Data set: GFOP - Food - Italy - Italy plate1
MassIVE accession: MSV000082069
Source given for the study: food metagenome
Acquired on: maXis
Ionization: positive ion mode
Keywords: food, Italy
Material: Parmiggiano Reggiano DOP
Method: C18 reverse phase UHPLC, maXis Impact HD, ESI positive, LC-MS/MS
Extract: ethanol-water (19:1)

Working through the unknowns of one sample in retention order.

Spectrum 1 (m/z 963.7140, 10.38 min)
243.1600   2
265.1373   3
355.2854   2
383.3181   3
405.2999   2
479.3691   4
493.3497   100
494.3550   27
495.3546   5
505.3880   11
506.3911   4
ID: Best ion formula, uncertain: C54H100NaO12+.
Peaks: 505.3880 C31H53O5+

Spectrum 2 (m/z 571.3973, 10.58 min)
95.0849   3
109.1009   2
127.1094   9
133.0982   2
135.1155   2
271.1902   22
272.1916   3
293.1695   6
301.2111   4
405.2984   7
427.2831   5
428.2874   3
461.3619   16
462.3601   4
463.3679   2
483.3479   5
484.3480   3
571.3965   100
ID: Best ion formula, uncertain: C33H56NaO6+.
Peaks: 95.0849 C7H11+; 109.1009 C8H13+; 127.1094 C8H15O+; 135.1155 C10H15+; 271.1902 C15H27O4+; 293.1695 C15H26NaO4+; 405.2984 C25H41O4+; 461.3619 C29H49O4+; 571.3965 precursor

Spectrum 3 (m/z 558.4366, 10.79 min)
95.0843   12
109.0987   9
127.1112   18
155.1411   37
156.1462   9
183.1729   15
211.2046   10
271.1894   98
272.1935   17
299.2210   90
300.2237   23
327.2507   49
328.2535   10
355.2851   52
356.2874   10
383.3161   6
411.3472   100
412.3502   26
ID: Best ion formula, uncertain: C31H60NO7+. Estimated probability 0.61.
Peaks: 95.0843 C7H11+; 127.1112 C8H15O+; 155.1411 C10H19O+; 183.1729 C12H23O+; 211.2046 C14H27O+; 271.1894 C15H27O4+; 299.2210 C17H31O4+; 327.2507 C19H35O4+

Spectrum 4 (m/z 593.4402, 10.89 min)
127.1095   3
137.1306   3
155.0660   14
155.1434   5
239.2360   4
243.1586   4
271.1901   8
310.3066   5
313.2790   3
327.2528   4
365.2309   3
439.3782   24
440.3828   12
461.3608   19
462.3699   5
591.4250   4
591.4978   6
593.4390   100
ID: Best ion formula, uncertain: C33H62NaO7+.
Peaks: 127.1095 C8H15O+; 137.1306 C10H17+; 155.0660 C6H12NaO3+; 239.2360 C16H31O+; 243.1586 C13H23O4+; 271.1901 C15H27O4+; 327.2528 C19H35O4+; 439.3782 C27H51O4+; 593.4390 precursor

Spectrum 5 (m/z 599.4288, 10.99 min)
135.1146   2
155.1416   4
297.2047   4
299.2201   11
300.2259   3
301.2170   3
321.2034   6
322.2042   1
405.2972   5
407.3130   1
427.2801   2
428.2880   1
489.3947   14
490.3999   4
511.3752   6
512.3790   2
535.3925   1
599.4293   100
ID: The ion is C35H60NaO6+. Estimated probability 0.99.
Peaks: 155.1416 C10H19O+; 297.2047 C17H29O4+; 299.2201 C17H31O4+; 427.2801 C25H40NaO4+; 599.4293 precursor

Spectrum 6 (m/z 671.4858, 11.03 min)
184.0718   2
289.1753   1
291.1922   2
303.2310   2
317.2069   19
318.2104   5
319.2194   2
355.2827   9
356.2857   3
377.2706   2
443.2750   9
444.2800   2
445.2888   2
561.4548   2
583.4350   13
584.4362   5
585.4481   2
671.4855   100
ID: Best ion formula, uncertain: C39H68NaO7+. Estimated probability 0.56.
Peaks: 303.2310 C20H31O2+; 319.2194 C18H32NaO3+; 355.2827 C21H39O4+; 443.2750 C25H40NaO5+; 561.4548 C37H62NaO2+; 583.4350 C37H59O5+; 671.4855 precursor

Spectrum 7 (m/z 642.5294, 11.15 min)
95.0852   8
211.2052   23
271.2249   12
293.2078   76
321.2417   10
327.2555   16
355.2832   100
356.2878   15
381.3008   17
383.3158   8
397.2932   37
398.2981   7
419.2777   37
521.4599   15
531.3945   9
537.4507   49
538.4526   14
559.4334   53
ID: Best ion formula, uncertain: C37H72NO7+. Estimated probability 0.54.
Peaks: 95.0852 C7H11+; 211.2052 C14H27O+; 271.2249 C16H31O3+; 293.2078 C18H29O3+; 321.2417 C20H33O3+; 355.2832 C21H39O4+; 383.3158 C23H43O4+; 397.2932 C23H41O5+

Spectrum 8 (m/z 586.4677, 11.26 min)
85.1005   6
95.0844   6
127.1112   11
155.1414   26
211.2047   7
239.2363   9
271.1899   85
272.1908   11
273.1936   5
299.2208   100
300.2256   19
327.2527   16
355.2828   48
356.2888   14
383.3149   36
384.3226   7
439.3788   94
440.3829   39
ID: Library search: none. Candidate ion formulas, none certain: C33H64NO7+ (94% of fragment height). Fragments with one fitting formula: 85.1005 C6H13+.

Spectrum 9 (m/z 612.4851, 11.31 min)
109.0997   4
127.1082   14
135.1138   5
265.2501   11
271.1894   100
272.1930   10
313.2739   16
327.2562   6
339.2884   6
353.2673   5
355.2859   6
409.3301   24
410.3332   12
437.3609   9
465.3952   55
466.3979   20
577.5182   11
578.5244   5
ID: Best ion formula, uncertain: C35H66NO7+. Estimated probability 0.64.
Peaks: 109.0997 C8H13+; 265.2501 C18H33O+; 271.1894 C15H27O4+; 339.2884 C21H39O3+; 353.2673 C21H37O4+; 409.3301 C25H45O4+; 437.3609 C27H49O4+

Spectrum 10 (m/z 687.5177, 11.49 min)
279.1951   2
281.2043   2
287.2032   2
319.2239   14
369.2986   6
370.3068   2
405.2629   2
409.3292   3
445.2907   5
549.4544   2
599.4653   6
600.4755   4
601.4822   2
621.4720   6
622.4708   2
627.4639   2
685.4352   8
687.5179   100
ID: Best ion formula, uncertain: C40H72NaO7+.
Peaks: 279.1951 C17H27O3+; 281.2043 C15H30NaO3+; 369.2986 C22H41O4+; 405.2629 C24H37O5+; 445.2907 C25H42NaO5+; 601.4822 C38H65O5+; 621.4720 C37H65O7+; 687.5179 precursor

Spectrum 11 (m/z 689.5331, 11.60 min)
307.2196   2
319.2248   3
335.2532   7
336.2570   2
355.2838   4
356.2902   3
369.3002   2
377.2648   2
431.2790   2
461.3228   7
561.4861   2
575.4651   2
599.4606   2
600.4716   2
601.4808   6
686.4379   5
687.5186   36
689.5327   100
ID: Best ion formula, uncertain: C40H74NaO7+.

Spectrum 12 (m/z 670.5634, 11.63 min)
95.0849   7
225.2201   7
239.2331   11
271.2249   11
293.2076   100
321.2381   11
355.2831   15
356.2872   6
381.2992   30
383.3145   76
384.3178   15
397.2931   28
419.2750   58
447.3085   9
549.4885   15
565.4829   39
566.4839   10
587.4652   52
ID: Best ion formula, uncertain: C39H76NO7+. Estimated probability 0.69.
Peaks: 95.0849 C7H11+; 225.2201 C15H29O+; 239.2331 C16H31O+; 271.2249 C16H31O3+; 293.2076 C18H29O3+; 321.2381 C20H33O3+; 355.2831 C21H39O4+; 381.2992 C23H41O4+; 383.3145 C23H43O4+; 397.2931 C23H41O5+

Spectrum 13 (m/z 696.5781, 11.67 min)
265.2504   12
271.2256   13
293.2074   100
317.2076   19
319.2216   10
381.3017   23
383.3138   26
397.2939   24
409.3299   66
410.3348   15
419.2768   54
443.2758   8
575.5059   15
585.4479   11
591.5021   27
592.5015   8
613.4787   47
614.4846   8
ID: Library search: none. Candidate ion formulas, none certain: C41H78NO7+ (78% of fragment height).

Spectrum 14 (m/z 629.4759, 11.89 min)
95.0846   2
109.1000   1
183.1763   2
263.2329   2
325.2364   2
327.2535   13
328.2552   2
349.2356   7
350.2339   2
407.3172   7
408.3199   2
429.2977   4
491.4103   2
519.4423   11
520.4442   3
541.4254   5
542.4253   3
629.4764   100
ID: The ion is C37H66NaO6+.

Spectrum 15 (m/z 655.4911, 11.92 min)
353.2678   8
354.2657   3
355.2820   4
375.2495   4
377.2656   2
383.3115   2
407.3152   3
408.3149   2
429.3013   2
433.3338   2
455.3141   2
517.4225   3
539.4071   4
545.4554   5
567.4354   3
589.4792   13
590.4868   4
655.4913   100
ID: Best ion formula, uncertain: C39H68NaO6+. This scan alone may not settle the call. Estimated probability 0.68.
Peaks: 353.2678 C21H37O4+; 407.3152 C25H43O4+; 539.4071 C33H56NaO4+; 545.4554 C35H61O4+; 655.4913 precursor

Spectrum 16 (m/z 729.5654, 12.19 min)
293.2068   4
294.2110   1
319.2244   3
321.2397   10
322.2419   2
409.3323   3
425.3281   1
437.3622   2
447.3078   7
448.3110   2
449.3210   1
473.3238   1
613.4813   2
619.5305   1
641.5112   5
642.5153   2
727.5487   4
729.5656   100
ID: Best ion formula, uncertain: C43H78NaO7+.
Peaks: 437.3622 C27H49O4+; 473.3238 C27H46NaO5+; 729.5656 precursor

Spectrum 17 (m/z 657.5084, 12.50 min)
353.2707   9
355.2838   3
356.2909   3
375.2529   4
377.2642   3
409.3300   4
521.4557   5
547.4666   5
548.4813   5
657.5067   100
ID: Best ion formula, uncertain: C39H70NaO6+. This scan alone may not settle the call. Estimated probability 0.80.
Peaks: 355.2838 C21H39O4+; 375.2529 C23H35O4+; 409.3300 C25H45O4+; 521.4557 C33H61O4+; 657.5067 precursor

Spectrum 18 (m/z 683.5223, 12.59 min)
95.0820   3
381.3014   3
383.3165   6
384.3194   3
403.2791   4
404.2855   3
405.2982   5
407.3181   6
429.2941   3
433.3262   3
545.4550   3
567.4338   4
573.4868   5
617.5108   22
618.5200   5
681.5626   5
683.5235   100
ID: Best ion formula, uncertain: C41H72NaO6+.
Peaks: 405.2982 C25H41O4+; 545.4550 C35H61O4+; 567.4338 C35H60NaO4+; 573.4868 C37H65O4+; 683.5235 precursor

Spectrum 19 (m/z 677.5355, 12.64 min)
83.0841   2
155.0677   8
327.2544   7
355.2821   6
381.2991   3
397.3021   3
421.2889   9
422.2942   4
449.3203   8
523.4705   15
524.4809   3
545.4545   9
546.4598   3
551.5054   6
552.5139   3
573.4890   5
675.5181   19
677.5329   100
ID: Best ion formula, uncertain: C39H74NaO7+. Estimated probability 0.80.
Peaks: 83.0841 C6H11+; 381.2991 C23H41O4+; 421.2889 C23H42NaO5+; 449.3203 C25H46NaO5+; 523.4705 C33H63O4+; 545.4545 C33H62NaO4+; 677.5329 precursor

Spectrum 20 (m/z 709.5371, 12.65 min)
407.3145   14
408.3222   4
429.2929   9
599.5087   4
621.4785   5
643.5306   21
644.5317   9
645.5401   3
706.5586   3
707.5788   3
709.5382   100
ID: The ion is C43H74NaO6+. Estimated probability 0.91.
Peaks: 407.3145 C25H43O4+; 599.5087 C41H68NaO+; 709.5382 precursor

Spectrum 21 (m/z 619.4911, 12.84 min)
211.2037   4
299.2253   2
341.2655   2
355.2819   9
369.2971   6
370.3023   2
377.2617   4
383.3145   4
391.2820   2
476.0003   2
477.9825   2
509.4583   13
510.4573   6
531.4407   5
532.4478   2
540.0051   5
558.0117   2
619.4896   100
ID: The ion is C36H68NaO6+. Estimated probability 0.99.
Peaks: 211.2037 C14H27O+; 377.2617 C21H38NaO4+; 383.3145 C23H43O4+; 391.2820 C22H40NaO4+; 531.4407 C34H59O4+; 619.4896 precursor

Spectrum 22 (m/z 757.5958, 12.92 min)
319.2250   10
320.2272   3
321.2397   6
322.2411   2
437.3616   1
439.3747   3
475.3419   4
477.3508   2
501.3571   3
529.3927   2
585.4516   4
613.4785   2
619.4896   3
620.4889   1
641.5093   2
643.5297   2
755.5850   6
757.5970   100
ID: Best ion formula, uncertain: C45H82NaO7+.
Peaks: 319.2250 C20H31O3+; 437.3616 C27H49O4+; 475.3419 C29H47O5+; 613.4785 C37H66NaO5+; 641.5093 C39H70NaO5+; 643.5297 C41H71O5+; 757.5970 precursor
